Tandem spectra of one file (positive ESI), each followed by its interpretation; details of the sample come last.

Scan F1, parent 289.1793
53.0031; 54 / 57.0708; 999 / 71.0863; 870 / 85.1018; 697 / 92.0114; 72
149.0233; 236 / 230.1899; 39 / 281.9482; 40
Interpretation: Best ion formula, uncertain: C18H25O3+. This ion alone may not settle the call. Retention time: 54.6 min.
Assigned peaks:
- m/z 53.0031 C3HO+
- m/z 57.0708 C4H9+
- m/z 71.0863 C5H11+
- m/z 85.1018 C6H13+
- m/z 149.0233 C8H5O3+

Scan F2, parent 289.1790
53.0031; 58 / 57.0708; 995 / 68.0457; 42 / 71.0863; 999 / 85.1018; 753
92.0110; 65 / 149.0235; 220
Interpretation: Best ion formula, uncertain: C18H25O3+. This ion alone may not settle the call. Retention time: 54.4 min.
Assigned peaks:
- m/z 53.0031 C3HO+
- m/z 57.0708 C4H9+
- m/z 71.0863 C5H11+
- m/z 85.1018 C6H13+
- m/z 149.0235 C8H5O3+

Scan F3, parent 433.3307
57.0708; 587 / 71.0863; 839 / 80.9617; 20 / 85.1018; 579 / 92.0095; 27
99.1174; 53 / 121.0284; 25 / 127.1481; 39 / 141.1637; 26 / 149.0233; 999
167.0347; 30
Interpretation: Likely formula C27H44O4 ([M+H]+, ion C27H45O4+). Likely class: Benzene and substituted derivatives. Retention time: 54.6 min.
Ranked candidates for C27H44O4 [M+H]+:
- CC(C)CCCCCCCOC(=O)c1ccccc1C(=O)OCCCCCCC(C)C (0.14)
- 2-O-decyl 1-O-nonyl benzene-1,2-dicarboxylate, CCCCCCCCCCOC(=O)c1ccccc1C(=O)OCCCCCCCCC (0.09)
- none of these (0.77)
Assigned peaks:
- m/z 57.0708 C4H9+
- m/z 71.0863 C5H11+
- m/z 85.1018 C6H13+
- m/z 99.1174 C7H15+
- m/z 149.0233 C8H5O3+

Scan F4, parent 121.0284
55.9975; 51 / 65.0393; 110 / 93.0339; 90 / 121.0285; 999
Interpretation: Likely formula C7H4O2 ([M+H]+, ion C7H5O2+). Retention time: 54.3 min.
Ranked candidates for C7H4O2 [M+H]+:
- 4-methylcyclohex-3-en-5-yne-1,2-dione, CC1=CC(=O)C(=O)C#C1 (0.07)
- cyclopenta[b]furan-4-one, O=C1C=Cc2occc21 (0.06)
- 2-hydroxybicyclo[4.1.0]hepta-1(6),2,4-trien-7-one, O=c1c2cccc(O)c12 (0.04)
- none of these (0.83)
Assigned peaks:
- m/z 65.0393 C5H5+ (C2O2 lost)
- m/z 93.0339 C6H5O+ (CO lost)
- m/z 121.0285 C7H5O2+ precursor

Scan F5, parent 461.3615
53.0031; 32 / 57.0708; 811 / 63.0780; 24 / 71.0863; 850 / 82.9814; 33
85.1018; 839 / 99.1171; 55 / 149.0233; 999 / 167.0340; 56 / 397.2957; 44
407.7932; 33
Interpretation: [M+H]+ of C29H48O4; a weak lead is CC(C)CCCCCCCCOC(=O)c1ccccc1C(=O)OCCCCCCCC(C)C or something close to it. Likely class: Benzene and substituted derivatives. Retention time: 54.6 min.
Ranked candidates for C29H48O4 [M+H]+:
- CC(C)CCCCCCCCOC(=O)c1ccccc1C(=O)OCCCCCCCC(C)C (0.16)
- 1-O-decyl 2-O-undecyl benzene-1,2-dicarboxylate, CCCCCCCCCCCOC(=O)c1ccccc1C(=O)OCCCCCCCCCC (0.08)
- CC(C)CCCCCCCCCCOC(=O)c1ccccc1C(=O)OCCCCCC(C)C (0.05)
- 1-O-decyl 2-O-(9-methyldecyl) benzene-1,2-dicarboxylate, CCCCCCCCCCOC(=O)c1ccccc1C(=O)OCCCCCCCCC(C)C (0.04)
- 2-O-(8-methylnonyl) 1-O-undecyl benzene-1,2-dicarboxylate, CCCCCCCCCCCOC(=O)c1ccccc1C(=O)OCCCCCCCC(C)C (0.03)
- none of these (0.64)
Assigned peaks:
- m/z 57.0708 C4H9+
- m/z 71.0863 C5H11+
- m/z 85.1018 C6H13+
- m/z 99.1171 C7H15+
- m/z 149.0233 C8H5O3+
- m/z 167.0340 C8H7O4+

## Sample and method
MS platform: Q Exactive
Method: iterative inclusion list acquisition
Material: sewage sludge
Dataset: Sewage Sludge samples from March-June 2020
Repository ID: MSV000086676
